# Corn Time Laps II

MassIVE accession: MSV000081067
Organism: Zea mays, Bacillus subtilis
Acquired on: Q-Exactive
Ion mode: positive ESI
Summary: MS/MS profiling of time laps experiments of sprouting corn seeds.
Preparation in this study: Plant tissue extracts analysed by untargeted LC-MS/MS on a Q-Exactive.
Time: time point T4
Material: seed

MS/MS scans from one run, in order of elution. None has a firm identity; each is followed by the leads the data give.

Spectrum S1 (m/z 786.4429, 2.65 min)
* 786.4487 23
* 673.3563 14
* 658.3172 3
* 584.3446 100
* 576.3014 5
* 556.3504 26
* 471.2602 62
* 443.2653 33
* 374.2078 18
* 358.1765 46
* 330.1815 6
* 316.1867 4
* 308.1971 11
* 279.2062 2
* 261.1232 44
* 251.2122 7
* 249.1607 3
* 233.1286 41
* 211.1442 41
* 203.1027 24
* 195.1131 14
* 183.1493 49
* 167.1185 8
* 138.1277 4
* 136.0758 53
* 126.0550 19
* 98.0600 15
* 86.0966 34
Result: Ion formula probably C39H60N7O10+. (p = 0.58).
Fragment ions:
86.0966 C5H12N+
98.0600 C5H8NO+
126.0550 C6H8NO2+
136.0758 C8H10NO+
167.1185 C9H15N2O+
183.1493 C10H19N2O+
195.1131 C10H15N2O2+
203.1027 C8H15N2O4+
211.1442 C11H19N2O2+
233.1286 C13H17N2O2+
251.2122 C15H27N2O+
261.1232 C14H17N2O3+
308.1971 C16H26N3O3+
330.1815 C18H24N3O3+
786.4487 C39H60N7O10+ precursor

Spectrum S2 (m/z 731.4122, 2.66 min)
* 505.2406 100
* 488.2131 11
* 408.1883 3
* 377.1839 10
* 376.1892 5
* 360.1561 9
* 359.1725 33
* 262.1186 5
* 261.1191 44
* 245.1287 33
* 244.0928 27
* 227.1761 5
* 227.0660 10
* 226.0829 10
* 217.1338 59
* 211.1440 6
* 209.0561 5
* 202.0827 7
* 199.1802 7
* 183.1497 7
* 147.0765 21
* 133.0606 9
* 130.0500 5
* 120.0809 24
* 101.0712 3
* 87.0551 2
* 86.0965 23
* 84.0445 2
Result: Ion formula probably C35H55N8O9+. This scan alone may not settle the call. (p = 0.70).
Structure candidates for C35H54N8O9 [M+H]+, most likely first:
CC(C)CC(N)C(=O)N1CCCC1C(=O)NC(Cc1ccccc1)C(=O)NC(CC(N)=O)C(=O)NC(CCC(N)=O)C(=O)NC(CC(C)C)C(=O)O, p=10%
other, p=90%
Fragment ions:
86.0965 C5H12N+
120.0809 C8H10N+
130.0500 C5H8NO3+
133.0606 C4H9N2O3+
147.0765 C5H11N2O3+
183.1497 C10H19N2O+
199.1802 C11H23N2O+
211.1440 C11H19N2O2+
217.1338 C13H17N2O+
227.0660 C9H11N2O5+
227.1761 C12H23N2O2+
245.1287 C14H17N2O2+
261.1191 C9H17N4O5+
262.1186 C13H16N3O3+
488.2131 C23H30N5O7+

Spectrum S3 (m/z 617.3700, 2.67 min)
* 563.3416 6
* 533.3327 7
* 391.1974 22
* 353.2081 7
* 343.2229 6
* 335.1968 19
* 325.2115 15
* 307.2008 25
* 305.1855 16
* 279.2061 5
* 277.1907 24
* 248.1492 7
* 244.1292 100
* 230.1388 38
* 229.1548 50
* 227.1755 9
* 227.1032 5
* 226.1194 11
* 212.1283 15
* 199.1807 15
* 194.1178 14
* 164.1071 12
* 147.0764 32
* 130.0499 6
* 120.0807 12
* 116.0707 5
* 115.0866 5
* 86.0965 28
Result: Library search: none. Formula: undetermined. Fragments with one fitting formula: 147.0764 C5H11N2O3+, 130.0499 C5H8NO3+, 120.0807 C8H10N+, 115.0866 C5H11N2O+, 86.0965 C5H12N+.
